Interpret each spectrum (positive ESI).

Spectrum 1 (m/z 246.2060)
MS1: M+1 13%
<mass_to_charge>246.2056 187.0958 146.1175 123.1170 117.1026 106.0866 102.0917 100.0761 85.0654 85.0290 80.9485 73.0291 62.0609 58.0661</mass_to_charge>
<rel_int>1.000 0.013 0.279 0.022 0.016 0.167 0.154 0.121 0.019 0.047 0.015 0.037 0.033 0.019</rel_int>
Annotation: Formula candidates: C13H28NO3+ (score 0.87, explains 74%). The first would be C13H27NO3 as [M+H]+. Assuming C13H28NO3+: main product ions: 146.1175 C7H16NO2+, 123.1170 C9H15+, 106.0866 C4H12NO2+, 102.0917 C5H12NO+, 100.0761 C5H10NO+, 85.0654 C5H9O+, 85.0290 C4H5O2+, 73.0291 C3H5O2+, 62.0609 C2H8NO+, 58.0661 C3H8N+. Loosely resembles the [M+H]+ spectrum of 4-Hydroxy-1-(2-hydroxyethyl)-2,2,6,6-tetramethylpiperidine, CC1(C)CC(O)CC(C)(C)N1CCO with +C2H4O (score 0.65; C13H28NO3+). It comes off at 0.3 min. Energy setting: 30.

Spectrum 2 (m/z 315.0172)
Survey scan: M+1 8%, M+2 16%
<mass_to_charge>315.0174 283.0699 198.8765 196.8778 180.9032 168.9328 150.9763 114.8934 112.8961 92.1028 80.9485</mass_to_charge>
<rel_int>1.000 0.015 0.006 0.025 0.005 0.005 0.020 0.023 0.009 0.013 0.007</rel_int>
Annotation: Likely inorganic or metal-containing ion. It comes off at 0.3 min. Energy setting: 30.

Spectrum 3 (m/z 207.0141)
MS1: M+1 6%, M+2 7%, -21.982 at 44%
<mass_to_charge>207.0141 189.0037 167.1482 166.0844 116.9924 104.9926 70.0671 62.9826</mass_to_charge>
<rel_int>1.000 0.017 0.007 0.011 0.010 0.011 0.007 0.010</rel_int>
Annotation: Ion formula C5H9KN2NaO3+; adduct and structure open. This ion alone may not settle the call. It comes off at 0.3 min. Energy setting: 30.

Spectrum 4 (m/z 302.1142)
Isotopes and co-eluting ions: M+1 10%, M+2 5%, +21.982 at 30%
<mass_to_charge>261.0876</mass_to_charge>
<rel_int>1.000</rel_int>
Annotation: Best ion formula, uncertain: C10H21N3NaO4S+. This ion alone may not settle the call. It comes off at 0.3 min. Energy setting: 30.

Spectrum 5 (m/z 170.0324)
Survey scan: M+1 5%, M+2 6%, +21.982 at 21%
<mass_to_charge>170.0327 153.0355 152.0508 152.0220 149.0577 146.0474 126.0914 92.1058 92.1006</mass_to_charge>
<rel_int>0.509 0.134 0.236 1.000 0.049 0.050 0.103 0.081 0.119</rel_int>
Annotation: [M+K]+ of C4H9N3O2, probably Creatine, CN(CC(=O)O)C(=N)N. Class: Carboxylic acids and derivatives. This ion alone may not settle the call. It comes off at 0.3 min. Energy setting: 30.
Annotated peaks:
  170.0327 C4H9KN3O2+ (precursor)
  152.0220 C4H7KN3O+ (H2O lost)

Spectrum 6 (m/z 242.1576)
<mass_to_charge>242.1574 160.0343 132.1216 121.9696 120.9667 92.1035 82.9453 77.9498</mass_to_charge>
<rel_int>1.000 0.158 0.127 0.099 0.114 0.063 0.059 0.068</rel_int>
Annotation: Best ion formula, uncertain: C12H21N2O3+. What was isolated is the M+1 isotope of that ion. The spectrum may be mixed. It comes off at 0.3 min. Energy setting: 30.

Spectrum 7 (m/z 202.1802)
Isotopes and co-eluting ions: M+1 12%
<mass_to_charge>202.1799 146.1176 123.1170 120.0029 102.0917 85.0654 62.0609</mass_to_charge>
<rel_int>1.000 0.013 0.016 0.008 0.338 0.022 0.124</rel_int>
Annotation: [M+H]+ of C11H23NO2, probably 4-Hydroxy-1-(2-hydroxyethyl)-2,2,6,6-tetramethylpiperidine, CC1(C)CC(O)CC(C)(C)N1CCO. Class: Piperidines. It comes off at 0.3 min. Energy setting: 30.
Possible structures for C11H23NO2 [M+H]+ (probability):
  0.78 4-Hydroxy-1-(2-hydroxyethyl)-2,2,6,6-tetramethylpiperidine, CC1(C)CC(O)CC(C)(C)N1CCO
  0.04 1-(2-hydroxyethyl)-2,2,5,6-tetramethylpiperidin-4-ol, CC1C(O)CC(C)(C)N(CCO)C1C
  0.04 1-(2-hydroxyethyl)-2,2,5,5-tetramethylpiperidin-4-ol, CC1(C)CN(CCO)C(C)(C)CC1O
  0.14 other
Annotated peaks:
  202.1799 C11H24NO2+ (precursor)
  123.1170 C9H15+ (C2H9NO2 lost)
  102.0917 C5H12NO+
  85.0654 C5H9O+
  62.0609 C2H8NO+

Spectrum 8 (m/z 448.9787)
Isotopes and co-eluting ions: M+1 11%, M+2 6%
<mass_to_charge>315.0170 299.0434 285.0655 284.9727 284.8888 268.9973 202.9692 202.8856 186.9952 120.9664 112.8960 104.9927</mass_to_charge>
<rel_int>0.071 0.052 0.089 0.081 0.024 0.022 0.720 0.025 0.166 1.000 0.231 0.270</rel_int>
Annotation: Likely inorganic or metal-containing ion. It comes off at 0.3 min. Energy setting: 30.

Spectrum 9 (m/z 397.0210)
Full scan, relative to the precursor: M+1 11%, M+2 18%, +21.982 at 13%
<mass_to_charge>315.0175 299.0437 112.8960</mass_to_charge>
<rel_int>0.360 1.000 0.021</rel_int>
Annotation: Formula candidates: C10H14N4O9PS+ (score 0.54, explains 86%). The first would be C10H13N4O9PS as [M+H]+. It comes off at 0.3 min. Energy setting: 30.

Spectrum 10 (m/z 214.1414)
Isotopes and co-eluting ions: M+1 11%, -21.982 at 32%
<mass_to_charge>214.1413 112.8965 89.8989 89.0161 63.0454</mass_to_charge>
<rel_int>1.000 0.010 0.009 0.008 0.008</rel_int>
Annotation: Ion formula C9H21NNaO3+; adduct and structure open. This ion alone may not settle the call. It comes off at 0.3 min. Energy setting: 30.

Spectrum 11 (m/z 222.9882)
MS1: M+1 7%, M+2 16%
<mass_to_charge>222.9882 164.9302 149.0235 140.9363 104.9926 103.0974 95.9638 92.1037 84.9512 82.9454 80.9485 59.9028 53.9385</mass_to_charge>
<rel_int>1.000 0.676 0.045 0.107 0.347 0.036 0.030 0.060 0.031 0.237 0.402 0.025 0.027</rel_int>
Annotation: Likely inorganic or metal-containing ion. It comes off at 0.3 min. Energy setting: 30.

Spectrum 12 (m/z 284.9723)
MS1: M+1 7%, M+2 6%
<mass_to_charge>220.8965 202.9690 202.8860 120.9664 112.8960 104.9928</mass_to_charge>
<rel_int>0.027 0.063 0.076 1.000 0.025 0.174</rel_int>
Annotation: Likely inorganic or metal-containing ion. It comes off at 0.3 min. Energy setting: 30.

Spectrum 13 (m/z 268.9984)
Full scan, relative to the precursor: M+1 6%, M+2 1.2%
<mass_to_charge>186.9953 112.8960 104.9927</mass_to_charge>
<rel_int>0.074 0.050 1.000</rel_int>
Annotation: Probably not a sample metabolite as such: salt cluster ion, C6H9O6Na4+. It comes off at 0.3 min. Energy setting: 30.

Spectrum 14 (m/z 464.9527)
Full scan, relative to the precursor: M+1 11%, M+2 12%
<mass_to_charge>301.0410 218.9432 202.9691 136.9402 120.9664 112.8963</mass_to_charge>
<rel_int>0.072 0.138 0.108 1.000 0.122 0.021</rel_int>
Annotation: Likely inorganic or metal-containing ion. It comes off at 0.3 min. Energy setting: 30.

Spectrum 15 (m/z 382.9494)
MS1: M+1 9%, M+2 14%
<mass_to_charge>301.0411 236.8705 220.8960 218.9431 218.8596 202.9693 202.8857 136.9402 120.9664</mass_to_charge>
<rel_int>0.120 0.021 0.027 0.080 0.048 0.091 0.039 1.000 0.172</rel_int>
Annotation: Likely inorganic or metal-containing ion. It comes off at 0.3 min. Energy setting: 30.

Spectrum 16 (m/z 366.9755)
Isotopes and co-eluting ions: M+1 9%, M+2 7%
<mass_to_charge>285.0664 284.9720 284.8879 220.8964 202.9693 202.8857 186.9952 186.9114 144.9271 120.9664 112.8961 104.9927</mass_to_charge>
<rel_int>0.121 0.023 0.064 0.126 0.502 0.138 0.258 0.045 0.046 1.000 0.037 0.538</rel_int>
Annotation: Probably not a sample metabolite as such: salt cluster ion, C6H12O10PNa4+. It comes off at 0.3 min. Energy setting: 30.

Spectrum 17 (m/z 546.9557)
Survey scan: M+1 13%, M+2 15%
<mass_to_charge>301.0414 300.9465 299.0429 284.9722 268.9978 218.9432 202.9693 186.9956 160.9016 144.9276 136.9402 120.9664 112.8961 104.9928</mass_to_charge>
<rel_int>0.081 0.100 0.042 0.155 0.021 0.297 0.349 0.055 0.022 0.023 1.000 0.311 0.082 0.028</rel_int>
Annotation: Likely inorganic or metal-containing ion. It comes off at 0.3 min. Energy setting: 30.

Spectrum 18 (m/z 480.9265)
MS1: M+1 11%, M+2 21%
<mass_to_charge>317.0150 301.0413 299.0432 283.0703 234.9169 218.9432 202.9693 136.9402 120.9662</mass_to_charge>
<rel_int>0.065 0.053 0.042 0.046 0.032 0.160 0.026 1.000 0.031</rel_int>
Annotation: Likely inorganic or metal-containing ion. It comes off at 0.3 min. Energy setting: 30.

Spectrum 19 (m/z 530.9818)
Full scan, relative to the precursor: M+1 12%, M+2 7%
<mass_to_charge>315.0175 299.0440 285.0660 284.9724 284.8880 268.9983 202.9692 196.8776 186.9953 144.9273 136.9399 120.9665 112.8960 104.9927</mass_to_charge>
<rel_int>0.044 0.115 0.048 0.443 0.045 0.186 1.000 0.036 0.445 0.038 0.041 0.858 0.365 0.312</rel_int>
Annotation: Likely inorganic or metal-containing ion. It comes off at 0.3 min. Energy setting: 30.

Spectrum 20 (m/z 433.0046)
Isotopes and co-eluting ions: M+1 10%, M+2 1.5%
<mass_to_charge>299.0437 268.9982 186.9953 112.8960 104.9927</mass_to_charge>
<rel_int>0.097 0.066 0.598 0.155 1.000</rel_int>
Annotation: Probably not a sample metabolite as such: salt cluster ion, C10H15O10Na6+. It comes off at 0.3 min. Energy setting: 30.

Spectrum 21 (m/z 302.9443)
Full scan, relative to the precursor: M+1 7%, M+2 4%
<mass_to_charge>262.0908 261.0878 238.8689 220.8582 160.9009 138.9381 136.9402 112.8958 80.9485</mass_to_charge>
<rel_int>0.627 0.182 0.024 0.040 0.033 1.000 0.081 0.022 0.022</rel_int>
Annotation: Likely inorganic or metal-containing ion. It comes off at 0.3 min. Energy setting: 30.

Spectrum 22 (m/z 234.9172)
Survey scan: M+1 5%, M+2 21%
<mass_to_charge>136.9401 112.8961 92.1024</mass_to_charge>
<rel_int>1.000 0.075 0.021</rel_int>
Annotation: Probably not a sample metabolite as such: salt cluster ion, C2H6O6PK2+. It comes off at 0.3 min. Energy setting: 30.

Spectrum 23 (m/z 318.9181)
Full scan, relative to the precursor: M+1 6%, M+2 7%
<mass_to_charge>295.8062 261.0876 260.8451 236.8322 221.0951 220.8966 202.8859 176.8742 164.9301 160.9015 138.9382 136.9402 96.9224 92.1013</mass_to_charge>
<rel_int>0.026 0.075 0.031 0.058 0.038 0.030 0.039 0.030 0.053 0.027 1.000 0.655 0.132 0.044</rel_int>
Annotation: Likely inorganic or metal-containing ion. It comes off at 0.3 min. Energy setting: 30.

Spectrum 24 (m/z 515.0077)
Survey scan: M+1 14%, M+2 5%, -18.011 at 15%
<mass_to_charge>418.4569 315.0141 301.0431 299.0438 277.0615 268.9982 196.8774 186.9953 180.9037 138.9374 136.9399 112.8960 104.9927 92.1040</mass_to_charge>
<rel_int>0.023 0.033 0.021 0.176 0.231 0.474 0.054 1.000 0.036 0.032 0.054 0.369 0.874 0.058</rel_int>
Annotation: Probably not a sample metabolite as such: salt cluster ion, C12H18O12Na7+. It comes off at 0.3 min. Energy setting: 30.

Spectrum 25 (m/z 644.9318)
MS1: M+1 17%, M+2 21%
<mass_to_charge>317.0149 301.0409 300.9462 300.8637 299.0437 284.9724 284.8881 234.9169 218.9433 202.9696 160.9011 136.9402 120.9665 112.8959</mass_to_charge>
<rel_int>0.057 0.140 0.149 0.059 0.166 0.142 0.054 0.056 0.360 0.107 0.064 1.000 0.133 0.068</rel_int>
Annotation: Likely inorganic or metal-containing ion. It comes off at 0.3 min. Energy setting: 30.

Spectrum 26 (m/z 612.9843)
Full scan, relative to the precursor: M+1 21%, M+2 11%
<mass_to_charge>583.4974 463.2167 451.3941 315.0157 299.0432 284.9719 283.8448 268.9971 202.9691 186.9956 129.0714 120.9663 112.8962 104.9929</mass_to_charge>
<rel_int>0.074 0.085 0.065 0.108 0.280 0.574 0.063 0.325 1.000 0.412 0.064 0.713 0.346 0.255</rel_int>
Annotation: Likely inorganic or metal-containing ion. It comes off at 0.3 min. Energy setting: 30.

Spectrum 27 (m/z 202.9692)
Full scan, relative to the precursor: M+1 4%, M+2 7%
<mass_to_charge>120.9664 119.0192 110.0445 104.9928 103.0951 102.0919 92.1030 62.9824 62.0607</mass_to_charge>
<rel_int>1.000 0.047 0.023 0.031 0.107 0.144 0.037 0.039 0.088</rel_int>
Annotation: Probably not a sample metabolite as such: salt cluster ion, C2H6O6PNa2+. It comes off at 0.3 min. Energy setting: 30.

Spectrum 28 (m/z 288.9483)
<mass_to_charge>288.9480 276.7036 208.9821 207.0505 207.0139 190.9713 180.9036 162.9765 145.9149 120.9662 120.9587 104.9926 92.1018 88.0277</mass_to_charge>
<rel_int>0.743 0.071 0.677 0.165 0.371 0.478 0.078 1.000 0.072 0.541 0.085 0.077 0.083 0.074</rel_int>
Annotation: [M+Na]+ of C3H8O10P2, probably 2,3-Bisphosphoglyceric acid, O=C(O)C(COP(=O)(O)O)OP(=O)(O)O. This ion alone may not settle the call. The spectrum may be mixed. It comes off at 0.4 min. Energy setting: 30.
Annotated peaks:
  288.9480 C3H8NaO10P2+ (precursor)
  208.9821 C3H7NaO7P+ (HPO3 lost)
  190.9713 C3H5NaO6P+ (H3PO4 lost)
  162.9765 C2H5NaO5P+

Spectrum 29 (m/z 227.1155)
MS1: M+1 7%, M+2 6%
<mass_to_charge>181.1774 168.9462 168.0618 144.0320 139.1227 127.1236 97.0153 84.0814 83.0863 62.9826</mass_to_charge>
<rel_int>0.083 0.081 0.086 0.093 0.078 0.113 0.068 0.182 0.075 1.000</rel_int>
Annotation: Small ions: 127.1236 C7H15N2+, 84.0814 C5H10N+, 83.0863 C6H11+. It comes off at 0.4 min. Energy setting: 30.

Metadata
Source: Homo sapiens
MS platform: Thermo Q Exactive Orbitrap
Method: lipidomics, positive mode
Material: cultured CD34+-derived reticulocytes
Extract: MeOH:MeCN:H2O (5:3:2)
Data set: Complete absence of GLUT1 does not impair human terminal erythroid differentiation
